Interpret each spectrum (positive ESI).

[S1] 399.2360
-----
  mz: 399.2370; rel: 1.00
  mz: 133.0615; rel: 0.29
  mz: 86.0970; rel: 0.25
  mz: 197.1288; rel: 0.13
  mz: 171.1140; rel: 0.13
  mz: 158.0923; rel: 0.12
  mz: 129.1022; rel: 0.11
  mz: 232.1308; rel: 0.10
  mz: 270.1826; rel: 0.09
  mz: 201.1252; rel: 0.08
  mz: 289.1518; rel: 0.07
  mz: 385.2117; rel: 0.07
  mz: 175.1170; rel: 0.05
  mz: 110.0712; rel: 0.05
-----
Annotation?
Fragment formulas: 197.1288 C10H17N2O2+, 171.1140 C8H15N2O2+, 133.0615 C4H9N2O3+, 86.0970 C5H12N+. Tentative composition C17H31N6O5+. Retention time: 57 s.

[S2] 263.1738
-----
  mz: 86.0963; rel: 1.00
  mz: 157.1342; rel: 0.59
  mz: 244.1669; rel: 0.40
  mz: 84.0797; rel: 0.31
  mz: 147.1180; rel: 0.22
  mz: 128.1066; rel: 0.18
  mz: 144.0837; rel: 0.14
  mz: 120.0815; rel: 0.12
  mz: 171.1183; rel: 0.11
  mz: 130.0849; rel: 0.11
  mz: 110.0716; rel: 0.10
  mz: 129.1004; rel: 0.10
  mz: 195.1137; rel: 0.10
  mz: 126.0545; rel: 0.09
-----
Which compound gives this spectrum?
Tentative composition C15H23N2O2+. A better scan would help confirm this. Retention time: 57 s.

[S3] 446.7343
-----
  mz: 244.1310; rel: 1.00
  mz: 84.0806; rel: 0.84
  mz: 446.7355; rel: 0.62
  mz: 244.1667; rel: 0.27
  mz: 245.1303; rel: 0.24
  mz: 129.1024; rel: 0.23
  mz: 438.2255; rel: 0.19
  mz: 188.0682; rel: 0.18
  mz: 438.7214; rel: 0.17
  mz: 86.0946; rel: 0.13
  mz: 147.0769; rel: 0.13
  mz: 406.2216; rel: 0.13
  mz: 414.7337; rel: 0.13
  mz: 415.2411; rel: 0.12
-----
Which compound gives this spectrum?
Low-mass fragments fit 84.0806 C5H10N+. Commonly read as 84.0806 (lysine or pipecolate immonium), though other structures fit. Retention time: 59 s.

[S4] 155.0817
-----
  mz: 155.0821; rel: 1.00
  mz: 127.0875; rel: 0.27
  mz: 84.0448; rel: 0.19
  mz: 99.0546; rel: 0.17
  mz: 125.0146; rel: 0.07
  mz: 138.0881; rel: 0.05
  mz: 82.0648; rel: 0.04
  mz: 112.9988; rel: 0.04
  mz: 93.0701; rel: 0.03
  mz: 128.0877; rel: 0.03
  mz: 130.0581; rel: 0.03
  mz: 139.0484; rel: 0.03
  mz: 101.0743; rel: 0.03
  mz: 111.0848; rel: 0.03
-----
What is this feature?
Losses from the precursor: CO to 127.0875. Assigned ions: 127.0875 C6H11N2O+, 99.0546 C4H7N2O+, 84.0448 C4H6NO+. Ion C7H11N2O2+, likely [M+H]+ of C7H10N2O2; structure open. Retention time: 59 s.

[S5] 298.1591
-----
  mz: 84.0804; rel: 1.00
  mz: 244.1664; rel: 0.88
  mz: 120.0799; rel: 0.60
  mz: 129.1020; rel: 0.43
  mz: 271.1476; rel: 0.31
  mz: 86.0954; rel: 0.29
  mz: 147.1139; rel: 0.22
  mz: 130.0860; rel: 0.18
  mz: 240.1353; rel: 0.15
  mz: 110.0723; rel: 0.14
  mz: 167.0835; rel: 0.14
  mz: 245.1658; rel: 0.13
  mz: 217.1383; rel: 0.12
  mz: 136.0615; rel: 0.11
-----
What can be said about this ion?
Losses from the precursor: HCN to 271.1476. Low-mass fragments fit 86.0954 C5H12N+, 84.0804 C5H10N+. Commonly read as 86.0954 (leucine or isoleucine immonium), 84.0804 (lysine or pipecolate immonium), though other structures fit. Retention time: 60 s.

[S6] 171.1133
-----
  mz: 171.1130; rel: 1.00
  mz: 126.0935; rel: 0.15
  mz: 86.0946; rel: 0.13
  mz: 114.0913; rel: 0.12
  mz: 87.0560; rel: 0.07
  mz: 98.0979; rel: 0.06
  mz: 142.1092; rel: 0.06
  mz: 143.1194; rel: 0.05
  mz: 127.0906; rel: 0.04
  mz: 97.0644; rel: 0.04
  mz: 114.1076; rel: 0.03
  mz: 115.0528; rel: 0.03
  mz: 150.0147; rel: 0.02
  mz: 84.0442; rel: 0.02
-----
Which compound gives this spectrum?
Losses from the precursor: CO to 143.1194. Composition C8H15N2O2+; not identified further. Likely class: Carboxylic acids and derivatives. A better scan would help confirm this. Retention time: 61 s.

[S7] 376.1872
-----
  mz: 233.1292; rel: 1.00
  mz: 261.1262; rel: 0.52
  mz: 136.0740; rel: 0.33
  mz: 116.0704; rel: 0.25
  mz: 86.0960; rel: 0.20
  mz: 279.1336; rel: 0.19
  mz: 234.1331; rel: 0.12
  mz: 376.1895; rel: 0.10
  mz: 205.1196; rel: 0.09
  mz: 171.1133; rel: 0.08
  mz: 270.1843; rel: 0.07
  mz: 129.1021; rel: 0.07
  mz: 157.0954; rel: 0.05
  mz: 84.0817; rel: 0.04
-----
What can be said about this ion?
Fragment formulas: 279.1336 C14H19N2O4+, 233.1292 C13H17N2O2+, 116.0704 C5H10NO2+, 86.0960 C5H12N+. [M+H]+ of C19H25N3O5; probably Pro-Tyr-Pro, O=C(NC(Cc1ccc(O)cc1)C(=O)N1CCCC1C(=O)O)C1CCCN1 or a near isomer. Retention time: 61 s.
Structure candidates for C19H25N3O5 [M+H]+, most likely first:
Pro-Tyr-Pro, O=C(NC(Cc1ccc(O)cc1)C(=O)N1CCCC1C(=O)O)C1CCCN1 71%
none of these 29%

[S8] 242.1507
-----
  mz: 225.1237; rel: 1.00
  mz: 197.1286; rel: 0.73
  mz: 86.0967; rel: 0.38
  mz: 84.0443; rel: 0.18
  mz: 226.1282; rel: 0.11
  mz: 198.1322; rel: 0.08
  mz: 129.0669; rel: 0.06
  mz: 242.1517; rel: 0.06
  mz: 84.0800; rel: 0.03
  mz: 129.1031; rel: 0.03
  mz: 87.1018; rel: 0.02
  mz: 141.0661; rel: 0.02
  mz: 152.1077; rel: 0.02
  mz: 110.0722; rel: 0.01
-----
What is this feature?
Losses from the precursor: NH3 to 225.1237, CH3NO to 197.1286. Assigned ions: 225.1237 C11H17N2O3+, 197.1286 C10H17N2O2+, 86.0967 C5H12N+. Tentatively CC(C)CC1NC(=O)C(CCC(N)=O)NC1=O or a related isomer (C11H19N3O3, [M+H]+). Likely class: Carboxylic acids and derivatives. Retention time: 65 s.
Structure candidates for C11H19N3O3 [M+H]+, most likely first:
CC(C)CC1NC(=O)C(CCC(N)=O)NC1=O 63%
3-(5-butan-2-yl-3,6-dioxopiperazin-2-yl)propanamide, CCC(C)C1NC(=O)C(CCC(N)=O)NC1=O (in silico) 3%
none of these 34%

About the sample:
Organism: Escherichia coli
Instrument: maXis 4G
This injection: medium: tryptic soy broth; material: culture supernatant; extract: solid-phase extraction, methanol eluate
Title: AMG Bloom Attack
Tags: bacteria, cultures, bloom
